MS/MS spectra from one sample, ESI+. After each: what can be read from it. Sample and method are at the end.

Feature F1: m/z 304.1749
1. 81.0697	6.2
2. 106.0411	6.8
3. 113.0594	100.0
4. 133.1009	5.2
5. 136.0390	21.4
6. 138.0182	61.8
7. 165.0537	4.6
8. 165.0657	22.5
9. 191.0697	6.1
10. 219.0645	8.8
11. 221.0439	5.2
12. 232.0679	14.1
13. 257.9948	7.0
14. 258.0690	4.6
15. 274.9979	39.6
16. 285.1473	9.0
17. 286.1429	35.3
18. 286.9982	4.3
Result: Tentative composition C14H26NO6+. Estimated probability 0.83. Elutes at 3.8 min.
Fragment ions: 81.0697 C6H9+; 113.0594 C6H9O2+; 133.1009 C10H13+; 136.0390 C7H6NO2+; 138.0182 C6H4NO3+; 165.0537 C9H9O3+; 191.0697 C11H11O3+
Structure candidates for C14H22O6 [M+NH4]+, most likely first: 0.30 C=C(C)C(=O)OCCOCCOCCOC(=O)C(=C)C; 0.70 other

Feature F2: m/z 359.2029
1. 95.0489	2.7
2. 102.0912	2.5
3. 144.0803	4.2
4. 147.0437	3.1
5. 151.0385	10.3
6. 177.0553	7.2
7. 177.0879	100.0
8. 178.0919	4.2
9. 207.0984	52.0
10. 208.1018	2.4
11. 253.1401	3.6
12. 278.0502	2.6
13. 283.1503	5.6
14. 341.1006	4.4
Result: The ion is C14H27N6O5+. Class: Organonitrogen compounds. Estimated probability 0.97. Elutes at 3.9 min.
Fragment ions: 144.0803 C10H10N+; 151.0385 C8H7O3+; 177.0879 C7H9N6+; 283.1503 C11H19N6O3+ (C3H8O2 lost)
Structure candidates for C14H28N6O6 [M+H-H2O]+, most likely first: 0.30 COCN(CO)c1nc(N(COC)COC)nc(N(COC)COC)n1; 0.70 other

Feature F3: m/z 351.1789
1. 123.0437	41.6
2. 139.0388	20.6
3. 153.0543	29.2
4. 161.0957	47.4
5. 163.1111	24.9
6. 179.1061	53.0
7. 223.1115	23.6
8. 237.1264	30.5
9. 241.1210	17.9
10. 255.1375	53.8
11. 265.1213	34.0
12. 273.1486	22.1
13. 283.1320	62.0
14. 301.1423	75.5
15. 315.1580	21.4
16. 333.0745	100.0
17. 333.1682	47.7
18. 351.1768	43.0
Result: C19H27O6+; most likely C19H26O6 as [M+H]+. No structure assigned. Estimated probability 0.83. Elutes at 3.8 min.
Fragment ions: 123.0437 C7H7O2+; 139.0388 C7H7O3+; 153.0543 C8H9O3+; 161.0957 C11H13O+; 163.1111 C11H15O+; 179.1061 C11H15O2+; 223.1115 C16H15O+; 237.1264 C17H17O+; 241.1210 C16H17O2+; 255.1375 C17H19O2+ (C2H8O4 lost); 265.1213 C18H17O2+ (CH10O4 lost); 273.1486 C17H21O3+ (C2H6O3 lost); 283.1320 C18H19O3+ (CH8O3 lost); 301.1423 C18H21O4+ (CH6O2 lost); 315.1580 C19H23O4+ (2 H2O lost); 333.1682 C19H25O5+ (H2O lost); 351.1768 C19H27O6+ precursor
Structure candidates for C19H26O6 [M+H]+, most likely first: 0.07 COC(=O)C(C)=CCCC(C)=CCC1(CC(=O)O)CC(=O)CCC1=O; 0.03 C=C(CCC(=O)O)C1CCC2(C)OC3=C(CC12)C(=O)C(OC)CC3O (in silico); 0.90 other

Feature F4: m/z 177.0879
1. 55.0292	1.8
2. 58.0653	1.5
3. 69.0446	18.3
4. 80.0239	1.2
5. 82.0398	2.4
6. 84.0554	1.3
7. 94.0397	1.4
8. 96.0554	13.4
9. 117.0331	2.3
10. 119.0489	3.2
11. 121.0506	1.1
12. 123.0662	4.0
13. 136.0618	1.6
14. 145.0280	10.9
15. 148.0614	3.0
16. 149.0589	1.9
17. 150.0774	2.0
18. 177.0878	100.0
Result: Tentative composition C7H9N6+. Estimated probability 0.81. Elutes at 3.8 min.
Fragment ions: 55.0292 C2H3N2+; 69.0446 C3H5N2+; 80.0239 C3H2N3+ (C4H7N3 lost); 82.0398 C3H4N3+ (C4H5N3 lost); 84.0554 C3H6N3+ (C4H3N3 lost); 94.0397 C4H4N3+ (C3H5N3 lost); 96.0554 C4H6N3+ (C3H3N3 lost); 123.0662 C5H7N4+ (C2H2N2 lost); 136.0618 C5H6N5+ (C2H3N lost); 148.0614 C6H6N5+ (CH3N lost); 150.0774 C6H8N5+ (HCN lost); 177.0878 C7H9N6+ precursor

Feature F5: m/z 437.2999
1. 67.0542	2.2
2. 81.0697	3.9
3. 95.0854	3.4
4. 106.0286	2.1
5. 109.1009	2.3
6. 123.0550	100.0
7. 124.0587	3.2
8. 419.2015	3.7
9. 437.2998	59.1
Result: Small ions: 123.0550 C6H7N2O+. Candidate ion formulas, none certain: C24H41N2O5+ (88% of fragment height). Elutes at 3.9 min.

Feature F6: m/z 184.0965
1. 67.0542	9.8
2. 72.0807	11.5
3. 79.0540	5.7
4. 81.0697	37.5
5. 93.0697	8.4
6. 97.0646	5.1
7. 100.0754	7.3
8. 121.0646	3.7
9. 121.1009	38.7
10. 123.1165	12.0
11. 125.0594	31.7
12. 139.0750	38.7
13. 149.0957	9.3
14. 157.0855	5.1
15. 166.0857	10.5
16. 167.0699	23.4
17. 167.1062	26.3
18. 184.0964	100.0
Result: C9H14NO3+; most likely C9H13NO3 as [M+H]+. No structure assigned. Estimated probability 0.91. Elutes at 3.9 min.
Fragment ions: 67.0542 C5H7+; 72.0807 C4H10N+; 79.0540 C6H7+; 81.0697 C6H9+; 93.0697 C7H9+ (C2H5NO3 lost); 97.0646 C6H9O+ (C3H5NO2 lost); 100.0754 C5H10NO+ (C4H4O2 lost); 121.0646 C8H9O+ (CH5NO2 lost); 125.0594 C7H9O2+ (C2H5NO lost); 139.0750 C8H11O2+ (CH3NO lost); 157.0855 C8H13O3+ (HCN lost); 166.0857 C9H12NO2+ (H2O lost); 167.0699 C9H11O3+ (NH3 lost); 184.0964 C9H14NO3+ precursor
Structure candidates for C9H13NO3 [M+H]+, most likely first: 0.20 3-Aipta, CC(=O)C1=C(O)C(C(C)C)NC1=O; 0.80 other

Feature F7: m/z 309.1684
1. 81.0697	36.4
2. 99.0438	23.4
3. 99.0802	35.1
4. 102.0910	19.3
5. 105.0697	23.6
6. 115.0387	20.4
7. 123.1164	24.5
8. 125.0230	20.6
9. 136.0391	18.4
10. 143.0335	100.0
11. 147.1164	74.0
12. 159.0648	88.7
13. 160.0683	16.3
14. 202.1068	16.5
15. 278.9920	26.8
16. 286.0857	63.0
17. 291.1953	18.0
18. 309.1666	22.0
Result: C17H25O5+; most likely C17H24O5 as [M+H]+. No structure assigned. This scan alone may not settle the call. Estimated probability 0.71. Elutes at 3.8 min.
Fragment ions: 81.0697 C6H9+; 99.0438 C5H7O2+; 99.0802 C6H11O+; 105.0697 C8H9+; 115.0387 C5H7O3+; 123.1164 C9H15+; 125.0230 C6H5O3+; 143.0335 C6H7O4+; 147.1164 C11H15+; 159.0648 C7H11O4+; 309.1666 C17H25O5+ precursor

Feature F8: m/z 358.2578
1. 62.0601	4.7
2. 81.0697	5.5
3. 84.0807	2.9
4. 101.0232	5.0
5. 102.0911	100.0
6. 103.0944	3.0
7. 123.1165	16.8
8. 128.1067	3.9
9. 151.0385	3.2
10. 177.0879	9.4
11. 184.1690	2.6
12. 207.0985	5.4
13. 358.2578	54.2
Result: Tentative composition C19H36NO5+. Estimated probability 0.61. Elutes at 3.9 min.
Fragment ions: 62.0601 C2H8NO+; 81.0697 C6H9+; 101.0232 C4H5O3+; 102.0911 C5H12NO+; 123.1165 C9H15+; 358.2578 C19H36NO5+ precursor
Structure candidates for C19H35NO5 [M+H]+, most likely first: 0.12 CCCCOC(=O)CCC(=O)OC1CC(C)(C)N(CCO)C(C)(C)C1 (in silico); 0.88 other

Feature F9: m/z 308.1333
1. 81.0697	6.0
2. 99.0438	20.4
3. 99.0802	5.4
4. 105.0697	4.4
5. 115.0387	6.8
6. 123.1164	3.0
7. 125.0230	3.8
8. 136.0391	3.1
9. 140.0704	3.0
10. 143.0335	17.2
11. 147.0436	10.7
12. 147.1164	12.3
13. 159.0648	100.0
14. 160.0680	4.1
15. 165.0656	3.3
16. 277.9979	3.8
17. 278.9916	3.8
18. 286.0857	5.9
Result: C12H22NO8+; most likely C12H18O8 as [M+NH4]+. No structure assigned. Estimated probability 0.77. Elutes at 3.8 min.
Fragment ions: 81.0697 C6H9+; 99.0438 C5H7O2+; 99.0802 C6H11O+; 105.0697 C8H9+; 115.0387 C5H7O3+; 143.0335 C6H7O4+; 147.0436 C9H7O2+; 147.1164 C11H15+; 159.0648 C7H11O4+

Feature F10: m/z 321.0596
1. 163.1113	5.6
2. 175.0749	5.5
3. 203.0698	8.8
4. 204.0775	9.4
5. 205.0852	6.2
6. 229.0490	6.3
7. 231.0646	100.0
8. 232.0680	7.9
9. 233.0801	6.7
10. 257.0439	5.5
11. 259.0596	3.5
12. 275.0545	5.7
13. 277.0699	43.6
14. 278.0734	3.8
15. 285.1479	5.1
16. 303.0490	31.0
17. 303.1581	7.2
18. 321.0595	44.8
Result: [M+H]+ of C15H12O8; a weak lead is alternarian acid, COc1cc(O)c(C(=O)O)c(-c2c(C)cc(C(=O)O)oc2=O)c1 or something close to it. Estimated probability 0.55. Elutes at 3.8 min.
Fragment ions: 175.0749 C11H11O2+; 203.0698 C12H11O3+; 205.0852 C12H13O3+; 229.0490 C13H9O4+ (C2H4O4 lost); 231.0646 C13H11O4+ (C2H2O4 lost); 233.0801 C13H13O4+ (C2O4 lost); 257.0439 C14H9O5+ (CH2O2 + H2O lost); 275.0545 C14H11O6+ (CH2O2 lost); 277.0699 C14H13O6+ (CO2 lost); 303.0490 C15H11O7+ (H2O lost); 321.0595 C15H13O8+ precursor
Structure candidates for C15H12O8 [M+H]+, most likely first: 0.10 alternarian acid, COc1cc(O)c(C(=O)O)c(-c2c(C)cc(C(=O)O)oc2=O)c1; 0.05 Alternatain B, COc1cc(O)c(C(=O)O)c(-c2cc(=O)oc(C(=O)O)c2C)c1; 0.85 other

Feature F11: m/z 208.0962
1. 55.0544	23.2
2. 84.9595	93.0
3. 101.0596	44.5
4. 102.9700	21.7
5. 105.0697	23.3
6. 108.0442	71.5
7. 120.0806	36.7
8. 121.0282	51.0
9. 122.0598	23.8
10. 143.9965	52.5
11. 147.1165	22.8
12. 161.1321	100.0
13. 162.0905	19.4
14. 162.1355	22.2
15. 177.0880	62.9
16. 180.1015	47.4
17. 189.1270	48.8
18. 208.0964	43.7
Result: The ion is C11H14NO3+. This scan alone may not settle the call. Elutes at 3.9 min.

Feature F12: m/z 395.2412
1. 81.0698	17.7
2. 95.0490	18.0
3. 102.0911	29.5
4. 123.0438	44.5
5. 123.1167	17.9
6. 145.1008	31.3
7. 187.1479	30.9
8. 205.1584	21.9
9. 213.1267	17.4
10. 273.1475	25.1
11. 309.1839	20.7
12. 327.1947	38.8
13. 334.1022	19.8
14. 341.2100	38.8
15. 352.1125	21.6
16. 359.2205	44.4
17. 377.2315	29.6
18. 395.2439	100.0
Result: Mass differences fit H2O to 377.2315, 2 H2O to 359.2205, 3 H2O to 341.2100. Small ions: 145.1008 C11H13+, 123.1167 C9H15+, 123.0438 C7H7O2+, 102.0911 C5H12NO+, 95.0490 C6H7O+, 81.0698 C6H9+. Elutes at 3.9 min.

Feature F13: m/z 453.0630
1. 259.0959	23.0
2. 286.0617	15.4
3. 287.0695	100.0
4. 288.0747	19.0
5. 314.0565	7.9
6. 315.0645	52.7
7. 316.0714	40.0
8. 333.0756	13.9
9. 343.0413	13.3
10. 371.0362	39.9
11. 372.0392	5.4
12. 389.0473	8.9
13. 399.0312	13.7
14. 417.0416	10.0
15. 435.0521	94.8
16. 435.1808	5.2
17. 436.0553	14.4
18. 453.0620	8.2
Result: C23H17O8S+; most likely C23H16O8S as [M+H]+. No structure assigned. Estimated probability 0.78. Elutes at 3.9 min.
Fragment ions: 286.0617 C19H10O3+•; 287.0695 C19H11O3+; 315.0645 C20H11O4+; 316.0714 C20H12O4+•; 333.0756 C20H13O5+; 343.0413 C21H11O3S+; 389.0473 C22H13O5S+ (CH2O2 + H2O lost); 417.0416 C23H13O6S+ (2 H2O lost); 435.0521 C23H15O7S+ (H2O lost); 453.0620 C23H17O8S+ precursor

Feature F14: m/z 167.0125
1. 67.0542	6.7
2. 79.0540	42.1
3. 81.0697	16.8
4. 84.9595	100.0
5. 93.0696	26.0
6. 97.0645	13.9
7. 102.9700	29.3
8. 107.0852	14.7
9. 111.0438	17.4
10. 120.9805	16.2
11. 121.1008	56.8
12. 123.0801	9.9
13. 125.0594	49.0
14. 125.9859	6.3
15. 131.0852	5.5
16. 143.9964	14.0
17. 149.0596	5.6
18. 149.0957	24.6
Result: Reads as inorganic or metal-containing ion. This scan alone may not settle the call. Estimated probability 0.78. Elutes at 3.8 min.

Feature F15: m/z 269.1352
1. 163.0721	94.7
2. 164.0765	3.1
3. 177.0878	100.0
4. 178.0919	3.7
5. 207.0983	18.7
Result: Tentative composition C12H22NaO5+. Another ion of the same compound would help confirm this. Estimated probability 0.89. Elutes at 3.8 min.
Fragment ions: 163.0721 C8H12NaO2+; 177.0878 C9H14NaO2+ (C3H8O3 lost); 207.0983 C10H16NaO3+ (C2H6O2 lost)

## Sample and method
Acquired on: Q Exactive
Sample: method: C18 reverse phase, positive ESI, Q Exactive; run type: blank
Dataset: Chemical and Genetic Fungal Diversity
Tags: LCMS, ALTERNARIA
